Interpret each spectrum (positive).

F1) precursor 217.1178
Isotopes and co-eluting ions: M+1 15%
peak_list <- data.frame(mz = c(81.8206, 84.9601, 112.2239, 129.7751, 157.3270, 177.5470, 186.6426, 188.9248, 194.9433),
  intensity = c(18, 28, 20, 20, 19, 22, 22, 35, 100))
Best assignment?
Tentative composition C9H17N2O4+. Some main peaks are unassigned, so the spectrum may be mixed. Eluted at 4.8 min. Energy setting: 40.

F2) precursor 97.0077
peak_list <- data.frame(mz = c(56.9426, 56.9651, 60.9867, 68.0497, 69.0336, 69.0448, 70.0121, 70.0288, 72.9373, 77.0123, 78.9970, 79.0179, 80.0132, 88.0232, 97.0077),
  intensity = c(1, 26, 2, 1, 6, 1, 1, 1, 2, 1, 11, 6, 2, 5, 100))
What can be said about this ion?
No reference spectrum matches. No formula scored well. Mass differences fit H2O to 78.9970. The spectrum may be mixed. Eluted at 5.1 min. Energy setting: 40.

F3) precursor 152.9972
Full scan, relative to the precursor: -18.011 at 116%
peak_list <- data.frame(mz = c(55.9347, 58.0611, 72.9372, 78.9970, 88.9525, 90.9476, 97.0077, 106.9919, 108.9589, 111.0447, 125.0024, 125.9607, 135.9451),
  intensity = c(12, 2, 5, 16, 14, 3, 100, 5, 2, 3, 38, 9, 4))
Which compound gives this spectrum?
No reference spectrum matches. No formula scored well. Mass differences fit CO to 125.0024, C2H2O3 to 78.9970. Eluted at 5.4 min. Energy setting: 40.

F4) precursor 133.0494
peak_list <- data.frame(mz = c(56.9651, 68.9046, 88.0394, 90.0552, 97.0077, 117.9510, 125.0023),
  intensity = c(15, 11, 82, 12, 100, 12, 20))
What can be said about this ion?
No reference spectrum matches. No formula scored well. The spectrum may be mixed. Eluted at 5.8 min. Energy setting: 40.

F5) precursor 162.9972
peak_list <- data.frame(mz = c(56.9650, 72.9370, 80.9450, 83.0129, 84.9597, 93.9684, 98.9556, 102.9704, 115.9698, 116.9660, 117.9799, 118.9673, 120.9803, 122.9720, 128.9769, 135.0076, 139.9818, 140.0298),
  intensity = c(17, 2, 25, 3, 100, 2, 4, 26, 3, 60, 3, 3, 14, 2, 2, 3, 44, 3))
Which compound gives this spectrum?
Reads as inorganic or metal-containing ion. This scan alone may not settle the call. Estimated probability 0.78. Eluted at 5.8 min. Energy setting: 40.

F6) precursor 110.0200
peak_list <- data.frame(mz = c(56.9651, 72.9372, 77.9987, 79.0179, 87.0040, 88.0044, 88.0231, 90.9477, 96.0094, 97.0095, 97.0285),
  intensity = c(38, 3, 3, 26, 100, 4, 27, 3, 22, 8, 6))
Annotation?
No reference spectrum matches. No formula scored well. The spectrum may be mixed. Eluted at 5.8 min. Energy setting: 40.

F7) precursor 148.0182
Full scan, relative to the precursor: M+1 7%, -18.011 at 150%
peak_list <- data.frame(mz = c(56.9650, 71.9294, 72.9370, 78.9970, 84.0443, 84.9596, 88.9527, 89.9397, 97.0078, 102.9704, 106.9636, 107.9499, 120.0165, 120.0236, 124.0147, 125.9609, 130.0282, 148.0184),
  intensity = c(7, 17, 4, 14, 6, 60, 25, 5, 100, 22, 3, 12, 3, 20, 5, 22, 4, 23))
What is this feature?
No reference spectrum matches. No formula scored well. Mass differences fit CO to 120.0236. Eluted at 5.8 min. Energy setting: 40.

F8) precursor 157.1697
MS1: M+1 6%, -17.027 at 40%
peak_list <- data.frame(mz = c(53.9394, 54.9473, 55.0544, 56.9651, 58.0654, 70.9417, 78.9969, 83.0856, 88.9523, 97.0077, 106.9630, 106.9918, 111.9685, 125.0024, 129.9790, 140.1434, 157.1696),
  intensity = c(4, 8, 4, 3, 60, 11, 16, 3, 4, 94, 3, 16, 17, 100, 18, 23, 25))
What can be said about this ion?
Ion formula C9H21N2+; adduct and structure open. Some main peaks are unassigned, so the spectrum may be mixed. Eluted at 6.0 min. Energy setting: 40.

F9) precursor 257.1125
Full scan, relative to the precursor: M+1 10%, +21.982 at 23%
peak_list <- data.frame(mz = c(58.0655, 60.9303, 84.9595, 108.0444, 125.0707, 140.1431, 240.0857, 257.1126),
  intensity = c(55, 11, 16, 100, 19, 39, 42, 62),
  ann = c("C3H8N+", NA, NA, "C6H6NO+", "C6H9N2O+", NA, "C11H14NO5+ (NH3 lost)", "C11H17N2O5+ precursor"))
What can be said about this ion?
Tentatively 1-(beta-Ribofuranosyl)-1,4-dihydronicotinamide, NC(=O)C1=CN(C2OC(CO)C(O)C2O)C=CC1 (C11H16N2O5, [M+H]+). Estimated probability 0.55. Eluted at 6.0 min. Energy setting: 40.
Ranked candidates for C11H16N2O5 [M+H]+: 0.55 1-(beta-Ribofuranosyl)-1,4-dihydronicotinamide, NC(=O)C1=CN(C2OC(CO)C(O)C2O)C=CC1; 0.45 not listed

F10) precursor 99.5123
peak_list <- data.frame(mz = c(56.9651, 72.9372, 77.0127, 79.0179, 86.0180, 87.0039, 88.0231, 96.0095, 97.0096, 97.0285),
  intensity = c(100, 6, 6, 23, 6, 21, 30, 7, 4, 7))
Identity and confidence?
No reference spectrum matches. No formula scored well. The spectrum may be mixed. Eluted at 6.0 min. Energy setting: 40.

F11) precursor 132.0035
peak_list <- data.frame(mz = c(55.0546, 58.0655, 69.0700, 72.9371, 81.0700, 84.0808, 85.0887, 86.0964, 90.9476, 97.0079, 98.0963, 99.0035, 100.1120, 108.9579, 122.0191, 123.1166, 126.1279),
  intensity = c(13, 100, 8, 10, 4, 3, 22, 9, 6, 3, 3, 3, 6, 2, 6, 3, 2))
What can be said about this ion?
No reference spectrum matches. No formula scored well. The spectrum may be mixed. Eluted at 6.0 min. Energy setting: 40.

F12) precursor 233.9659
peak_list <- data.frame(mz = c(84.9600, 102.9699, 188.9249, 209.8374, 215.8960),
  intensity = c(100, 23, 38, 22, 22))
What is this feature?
Reads as inorganic or metal-containing ion. Estimated probability 0.65. Eluted at 6.1 min. Energy setting: 40.

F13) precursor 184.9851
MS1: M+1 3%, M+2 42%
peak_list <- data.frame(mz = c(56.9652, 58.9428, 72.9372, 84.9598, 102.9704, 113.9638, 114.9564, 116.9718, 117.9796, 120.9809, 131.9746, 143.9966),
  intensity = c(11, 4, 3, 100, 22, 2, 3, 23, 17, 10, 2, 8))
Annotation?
Reads as inorganic or metal-containing ion. Estimated probability 0.80. Eluted at 6.1 min. Energy setting: 40.

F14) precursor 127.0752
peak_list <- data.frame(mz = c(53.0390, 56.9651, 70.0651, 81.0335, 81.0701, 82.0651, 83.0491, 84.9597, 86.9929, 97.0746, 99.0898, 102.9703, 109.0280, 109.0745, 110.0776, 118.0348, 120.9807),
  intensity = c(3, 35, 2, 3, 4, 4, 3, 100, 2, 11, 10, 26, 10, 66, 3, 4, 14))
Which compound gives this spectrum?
Likely formula C7H10O2 ([M+H]+, ion C7H11O2+). Some main peaks are unassigned, so the spectrum may be mixed. The spectrum may be mixed. Eluted at 6.2 min. Energy setting: 40.

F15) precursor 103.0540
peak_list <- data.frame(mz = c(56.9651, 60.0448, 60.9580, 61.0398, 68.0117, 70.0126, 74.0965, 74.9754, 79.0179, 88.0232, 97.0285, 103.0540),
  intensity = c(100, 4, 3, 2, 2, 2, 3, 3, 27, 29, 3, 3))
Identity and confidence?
Ion formula C8H7+; adduct and structure open. Possibly formed in the source. Some main peaks are unassigned, so the spectrum may be mixed. The spectrum may be mixed. Eluted at 6.3 min. Energy setting: 40.

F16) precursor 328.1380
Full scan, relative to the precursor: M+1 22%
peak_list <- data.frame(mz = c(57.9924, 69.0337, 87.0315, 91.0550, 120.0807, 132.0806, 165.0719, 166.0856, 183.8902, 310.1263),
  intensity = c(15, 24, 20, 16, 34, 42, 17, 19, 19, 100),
  ann = c("CNO2+", "C4H5O+", NA, "C7H7+", "C8H10N+", "C9H10N+", NA, "C9H12NO2+", NA, NA))
What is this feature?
Likely formula C15H21NO7 ([M+H]+, ion C15H22NO7+). This scan alone may not settle the call. Estimated probability 0.92. Eluted at 6.4 min. Energy setting: 40.

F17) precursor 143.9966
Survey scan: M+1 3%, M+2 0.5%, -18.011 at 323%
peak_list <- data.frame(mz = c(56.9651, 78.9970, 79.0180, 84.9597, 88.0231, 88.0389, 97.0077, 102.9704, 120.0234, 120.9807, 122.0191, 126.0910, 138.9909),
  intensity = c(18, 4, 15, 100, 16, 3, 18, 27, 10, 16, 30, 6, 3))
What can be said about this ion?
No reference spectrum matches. No formula scored well. Eluted at 6.6 min. Energy setting: 40.

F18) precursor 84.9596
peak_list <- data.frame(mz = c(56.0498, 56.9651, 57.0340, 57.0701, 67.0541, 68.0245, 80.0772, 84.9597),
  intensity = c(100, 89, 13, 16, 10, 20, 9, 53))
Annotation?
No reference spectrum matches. No formula scored well. Mass differences fit CO to 56.9651. Eluted at 6.6 min. Energy setting: 40.

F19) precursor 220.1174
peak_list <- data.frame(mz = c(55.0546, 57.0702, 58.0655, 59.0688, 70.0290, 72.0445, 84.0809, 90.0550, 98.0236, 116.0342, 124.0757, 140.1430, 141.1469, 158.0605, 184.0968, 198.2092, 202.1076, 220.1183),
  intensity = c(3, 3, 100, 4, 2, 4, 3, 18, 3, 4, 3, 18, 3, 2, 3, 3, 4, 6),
  ann = c(NA, NA, "C3H8N+", NA, NA, NA, NA, "C3H8NO2+", NA, NA, NA, NA, NA, NA, NA, NA, "C9H16NO4+ (H2O lost)", "C9H18NO5+ precursor"))
Identity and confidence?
Likely pantothenic acid, CC(C)(CO)C(O)C(=O)NCCC(=O)O (C9H17NO5, [M+H]+). Estimated probability 0.80. The spectrum may be mixed. Eluted at 6.6 min. Energy setting: 40.
Ranked candidates for C9H17NO5 [M+H]+: 0.80 pantothenic acid, CC(C)(CO)C(O)C(=O)NCCC(=O)O; 0.20 not listed

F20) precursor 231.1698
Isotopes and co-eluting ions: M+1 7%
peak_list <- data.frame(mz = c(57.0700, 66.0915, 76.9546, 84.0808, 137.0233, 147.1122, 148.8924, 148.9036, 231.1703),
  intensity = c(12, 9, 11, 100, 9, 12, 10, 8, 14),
  ann = c("C4H9+", NA, NA, "C5H10N+", NA, "C6H15N2O2+ (C5H8O lost)", NA, NA, "C11H23N2O3+ precursor"))
What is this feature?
Tentatively Lys-C5:0, CCCCC(=O)NC(CCCCN)C(=O)O or a related isomer (C11H22N2O3, [M+H]+). The candidate was generated in silico. Estimated probability 0.51. Eluted at 6.7 min. Energy setting: 40.
Ranked candidates for C11H22N2O3 [M+H]+: 0.51 Lys-C5:0, CCCCC(=O)NC(CCCCN)C(=O)O (in silico); 0.07 6-amino-2-(3-methylbutanoylamino)hexanoic acid, CC(C)CC(=O)NC(CCCCN)C(=O)O; 0.04 6-amino-2-(2-methylbutanoylamino)hexanoic acid, CCC(C)C(=O)NC(CCCCN)C(=O)O; 0.38 not listed

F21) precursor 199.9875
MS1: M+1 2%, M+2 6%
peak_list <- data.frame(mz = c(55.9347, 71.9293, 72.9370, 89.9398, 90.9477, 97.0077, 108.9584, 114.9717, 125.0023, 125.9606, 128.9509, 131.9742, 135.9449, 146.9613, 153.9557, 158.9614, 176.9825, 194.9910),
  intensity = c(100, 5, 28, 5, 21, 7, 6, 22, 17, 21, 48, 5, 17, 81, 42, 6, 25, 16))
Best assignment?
Reads as inorganic or metal-containing ion. Estimated probability 0.80. Eluted at 6.7 min. Energy setting: 40.

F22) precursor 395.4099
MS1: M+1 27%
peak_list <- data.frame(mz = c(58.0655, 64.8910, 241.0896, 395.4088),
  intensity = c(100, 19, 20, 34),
  ann = c("C3H8N+", NA, NA, "C24H51N4+ precursor"))
Annotation?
Tentatively HALS: 61260-55-7, CC1(C)CC(NCCCCCCNC2CC(C)(C)NC(C)(C)C2)CC(C)(C)N1 or a related isomer (C24H50N4, [M+H]+). Estimated probability 0.60. Eluted at 6.8 min. Energy setting: 40.
Ranked candidates for C24H50N4 [M+H]+: 0.38 HALS: 61260-55-7, CC1(C)CC(NCCCCCCNC2CC(C)(C)NC(C)(C)C2)CC(C)(C)N1; 0.05 1,1-bis(2,2,6,6-tetramethylpiperidin-4-yl)hexylhydrazine, CCCCCC(NN)(C1CC(C)(C)NC(C)(C)C1)C1CC(C)(C)NC(C)(C)C1; 0.57 not listed

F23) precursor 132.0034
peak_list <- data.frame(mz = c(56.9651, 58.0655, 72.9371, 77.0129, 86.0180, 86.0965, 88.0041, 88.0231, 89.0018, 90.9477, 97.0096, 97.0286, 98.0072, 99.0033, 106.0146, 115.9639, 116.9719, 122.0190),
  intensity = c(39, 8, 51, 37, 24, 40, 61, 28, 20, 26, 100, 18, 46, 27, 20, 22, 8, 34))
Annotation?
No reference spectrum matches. No formula scored well. The spectrum may be mixed. Eluted at 6.9 min. Energy setting: 40.

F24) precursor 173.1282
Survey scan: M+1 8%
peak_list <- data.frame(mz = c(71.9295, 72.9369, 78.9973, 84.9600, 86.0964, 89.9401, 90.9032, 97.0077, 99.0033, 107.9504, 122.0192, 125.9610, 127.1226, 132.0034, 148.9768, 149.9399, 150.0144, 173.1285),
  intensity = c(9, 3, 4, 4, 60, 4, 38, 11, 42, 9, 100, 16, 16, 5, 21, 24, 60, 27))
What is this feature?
Likely formula C8H16N2O2 ([M+H]+, ion C8H17N2O2+). Some main peaks are unassigned, so the spectrum may be mixed. Eluted at 7.0 min. Energy setting: 40.

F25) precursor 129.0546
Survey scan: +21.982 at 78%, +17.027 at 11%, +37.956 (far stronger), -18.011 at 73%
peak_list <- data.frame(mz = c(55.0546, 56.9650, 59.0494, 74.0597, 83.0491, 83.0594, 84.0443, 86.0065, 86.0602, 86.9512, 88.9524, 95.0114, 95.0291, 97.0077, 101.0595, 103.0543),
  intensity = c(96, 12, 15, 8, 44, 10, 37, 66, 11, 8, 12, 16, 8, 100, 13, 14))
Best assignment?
Ion formula C6H9O3+; adduct and structure open. Some main peaks are unassigned, so the spectrum may be mixed. Eluted at 7.1 min. Energy setting: 40.

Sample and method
Source: Canis lupus familiaris
Mass spectrometer: Thermo Q Exactive Orbitrap
This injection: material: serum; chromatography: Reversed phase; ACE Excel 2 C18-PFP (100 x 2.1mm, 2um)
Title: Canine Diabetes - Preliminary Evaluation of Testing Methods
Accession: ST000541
